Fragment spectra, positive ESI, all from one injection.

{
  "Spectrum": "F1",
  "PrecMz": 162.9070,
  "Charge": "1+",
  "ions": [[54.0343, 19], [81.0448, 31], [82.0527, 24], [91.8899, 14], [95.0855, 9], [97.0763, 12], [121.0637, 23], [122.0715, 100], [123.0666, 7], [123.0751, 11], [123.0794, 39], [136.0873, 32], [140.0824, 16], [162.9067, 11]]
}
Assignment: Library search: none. No formula scored well. Retention time: 6.7 min.

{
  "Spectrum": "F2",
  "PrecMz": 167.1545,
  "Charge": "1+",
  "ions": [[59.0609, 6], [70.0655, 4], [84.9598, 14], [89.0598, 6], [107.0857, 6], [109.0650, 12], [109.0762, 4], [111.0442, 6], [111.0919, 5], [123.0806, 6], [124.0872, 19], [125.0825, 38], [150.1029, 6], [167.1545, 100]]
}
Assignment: Tentative composition C10H19N2+. The call may need more than this one scan. Retention time: 6.7 min.

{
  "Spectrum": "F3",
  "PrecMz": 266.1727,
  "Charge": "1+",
  "ions": [[69.0702, 6, "C5H9+"], [81.0701, 3, "C6H9+"], [83.0857, 6, "C6H11+"], [90.9767, 14], [95.0854, 3, "C7H11+"], [98.9843, 13], [109.1015, 4, "C8H13+"], [111.1169, 3, "C8H15+"], [121.1015, 5, "C9H13+"], [123.0806, 5, "C8H11O+"], [158.9645, 3], [172.9771, 3], [183.0922, 7], [266.1729, 100, "C13H25NNaO3+ precursor"]]
}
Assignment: Composition C13H25NNaO3+; not identified further. Another ion of the same compound would help confirm this. (p = 0.97). Retention time: 6.7 min.

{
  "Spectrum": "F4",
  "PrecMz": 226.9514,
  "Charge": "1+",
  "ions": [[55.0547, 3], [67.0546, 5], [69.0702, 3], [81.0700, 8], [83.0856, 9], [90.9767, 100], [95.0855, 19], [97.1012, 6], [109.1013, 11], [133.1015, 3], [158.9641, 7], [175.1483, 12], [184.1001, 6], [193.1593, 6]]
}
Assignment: Likely salt cluster ion: C3HO4F3Na3+. (p = 0.95). Retention time: 6.8 min.

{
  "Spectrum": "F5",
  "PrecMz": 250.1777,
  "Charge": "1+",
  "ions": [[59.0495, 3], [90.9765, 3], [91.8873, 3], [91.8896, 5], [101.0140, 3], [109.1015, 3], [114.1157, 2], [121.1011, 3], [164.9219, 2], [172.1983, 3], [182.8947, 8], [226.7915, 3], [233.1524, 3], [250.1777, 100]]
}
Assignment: Composition C13H25NNaO2+; not identified further. Another ion of the same compound would help confirm this. Retention time: 6.8 min.

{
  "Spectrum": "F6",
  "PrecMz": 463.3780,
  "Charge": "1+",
  "ions": [[57.0704, 5, "C4H9+"], [69.0702, 15, "C5H9+"], [83.0856, 10, "C6H11+"], [91.8877, 5], [97.1013, 7, "C7H13+"], [111.1168, 5, "C8H15+"], [149.0963, 9, "C10H13O+"], [163.1120, 7, "C11H15O+"], [165.0911, 100, "C10H13O2+"], [166.0944, 10], [203.1073, 10, "C13H15O2+"], [205.1221, 12, "C13H17O2+"], [427.3571, 16, "C29H47O2+"], [428.3629, 15]]
}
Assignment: [M+H]+ of C29H50O4; a weak lead is Cc1c(C)c2c(c(C)c1O)CCC(C)(CCCC(C)CCCC(C)(O)CCCC(C)(C)O)O2 or something close to it. Likely class: Prenol lipids. (p = 0.51). Retention time: 6.8 min.
Ranked candidates for C29H50O4 [M+H]+: 14% Cc1c(C)c2c(c(C)c1O)CCC(C)(CCCC(C)CCCC(C)(O)CCCC(C)(C)O)O2; 5% Cc1c(C)c2c(c(C)c1O)CCC(C)(CCCC(C)CC(O)CC(C)CCCC(C)(C)O)O2; 81% none of these

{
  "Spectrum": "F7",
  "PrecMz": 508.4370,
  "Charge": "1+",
  "ions": [[69.0702, 12, "C5H9+"], [81.0701, 10, "C6H9+"], [95.0857, 11, "C7H11+"], [97.1013, 7, "C7H13+"], [98.9842, 9], [155.0108, 29], [163.1116, 8, "C11H15O+"], [165.0911, 100, "C10H13O2+"], [166.0944, 16], [173.0210, 9], [191.1072, 6, "C12H15O2+"], [205.1224, 12, "C13H17O2+"], [427.3572, 47, "C29H47O2+"], [428.3604, 12]]
}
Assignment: Tentative composition C31H58NO4+. (p = 0.57). Retention time: 6.8 min.

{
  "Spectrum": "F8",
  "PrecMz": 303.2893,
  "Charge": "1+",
  "ions": [[57.0703, 100, "C4H9+"], [59.0496, 17, "C3H7O+"], [71.0858, 73, "C5H11+"], [81.0700, 6, "C6H9+"], [85.1012, 53, "C6H13+"], [90.9766, 74], [93.0700, 6, "C7H9+"], [99.0440, 7], [109.1014, 6, "C8H13+"], [121.1014, 6, "C9H13+"], [125.0602, 8], [162.9070, 17], [184.8891, 10], [185.1181, 6]]
}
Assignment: [M+H]+ of C18H38O3; a weak lead is 1-(1-dodecoxypropan-2-yloxy)propan-2-ol, CCCCCCCCCCCCOCC(C)OCC(C)O or something close to it. Likely class: Organooxygen compounds. (p = 0.51). Retention time: 6.8 min.
Ranked candidates for C18H38O3 [M+H]+: 51% 1-(1-dodecoxypropan-2-yloxy)propan-2-ol, CCCCCCCCCCCCOCC(C)OCC(C)O; 8% 2-(2-dodecoxypropoxy)propan-1-ol, CCCCCCCCCCCCOC(C)COC(C)CO; 3% 2-(2-tetradecoxyethoxy)ethanol, CCCCCCCCCCCCCCOCCOCCO; 38% none of these
